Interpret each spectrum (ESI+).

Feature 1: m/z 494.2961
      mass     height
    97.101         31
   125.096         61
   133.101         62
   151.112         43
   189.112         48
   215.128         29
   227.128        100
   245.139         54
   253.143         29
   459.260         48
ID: Ion formula probably C23H44NO10+. RT 2.9 min.
Fragment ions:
  459.260 = C23H39O9+ loss of H2O + NH3
  253.143 = C14H21O4+
  245.139 = C12H21O5+
  227.128 = C12H19O4+
  215.128 = C11H19O4+
  189.112 = C9H17O4+
  151.112 = C10H15O+
  133.101 = C10H13+
  97.101 = C7H13+

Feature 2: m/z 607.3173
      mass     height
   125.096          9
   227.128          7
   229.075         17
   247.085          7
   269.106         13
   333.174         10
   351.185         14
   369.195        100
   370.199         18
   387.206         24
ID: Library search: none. Formula candidates: C29H53O9P2+ 0.20. RT 2.9 min.

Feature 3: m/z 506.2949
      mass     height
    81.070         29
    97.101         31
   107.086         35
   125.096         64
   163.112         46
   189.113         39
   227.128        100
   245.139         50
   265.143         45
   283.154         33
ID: Likely formula C24H40O10 ([M+NH4]+, ion C24H44NO10+). A better scan would help confirm this. Estimated probability 0.81. RT 2.9 min.
Fragment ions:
  283.154 = C15H23O5+
  265.143 = C15H21O4+
  245.139 = C12H21O5+
  227.128 = C12H19O4+
  189.113 = C9H17O4+
  163.112 = C11H15O+
  107.086 = C8H11+
  97.101 = C7H13+
  81.070 = C6H9+

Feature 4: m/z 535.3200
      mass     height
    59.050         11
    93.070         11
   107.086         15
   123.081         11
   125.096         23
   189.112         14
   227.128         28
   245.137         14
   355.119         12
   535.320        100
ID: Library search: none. No formula scored well. Fragments with one fitting formula: 107.086 C8H11+, 93.070 C7H9+, 59.050 C3H7O+. RT 3.0 min.

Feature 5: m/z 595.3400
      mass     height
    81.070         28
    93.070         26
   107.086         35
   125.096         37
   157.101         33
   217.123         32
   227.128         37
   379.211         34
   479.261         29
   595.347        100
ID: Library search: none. Formula candidates: C32H52O8P+ 0.19. Fragments with one fitting formula: 107.086 C8H11+, 93.070 C7H9+, 81.070 C6H9+. RT 3.0 min.

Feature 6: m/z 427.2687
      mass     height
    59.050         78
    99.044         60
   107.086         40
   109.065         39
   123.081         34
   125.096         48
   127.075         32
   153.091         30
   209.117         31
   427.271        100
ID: Ion formula probably C23H39O7+. A better scan would help confirm this. Estimated probability 0.64. RT 3.0 min.
Fragment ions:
  427.271 = C23H39O7+ (precursor)
  209.117 = C12H17O3+
  153.091 = C9H13O2+
  127.075 = C7H11O2+
  109.065 = C7H9O+
  107.086 = C8H11+
  99.044 = C5H7O2+
  59.050 = C3H7O+

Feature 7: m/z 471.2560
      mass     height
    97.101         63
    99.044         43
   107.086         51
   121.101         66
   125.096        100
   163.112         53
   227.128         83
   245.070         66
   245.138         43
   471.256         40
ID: Ion formula probably C24H39O9+. Estimated probability 0.88. RT 3.0 min.
Fragment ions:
  471.256 = C24H39O9+ (precursor)
  245.138 = C12H21O5+
  227.128 = C12H19O4+
  163.112 = C11H15O+
  107.086 = C8H11+
  99.044 = C5H7O2+
  97.101 = C7H13+

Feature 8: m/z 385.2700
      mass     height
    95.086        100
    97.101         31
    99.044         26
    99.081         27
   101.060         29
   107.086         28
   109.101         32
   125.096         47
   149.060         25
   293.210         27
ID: Ion formula probably C20H37N2O5+. Another ion of the same compound would help confirm this. Estimated probability 0.86. RT 3.0 min.
Fragment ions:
  293.210 = C18H29O3+ loss of C2H8N2O2
  149.060 = C9H9O2+
  109.101 = C8H13+
  107.086 = C8H11+
  101.060 = C5H9O2+
  99.081 = C6H11O+
  99.044 = C5H7O2+
  97.101 = C7H13+
  95.086 = C7H11+

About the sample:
Species: Homo sapiens
Acquired on: Q Exactive
Run details: extract: ethanol-water (9:1); method: C18 reverse phase, positive ESI, Q Exactive; material: arm skin swab
Keywords: SEED, untargeted metabolomics, fecal
MassIVE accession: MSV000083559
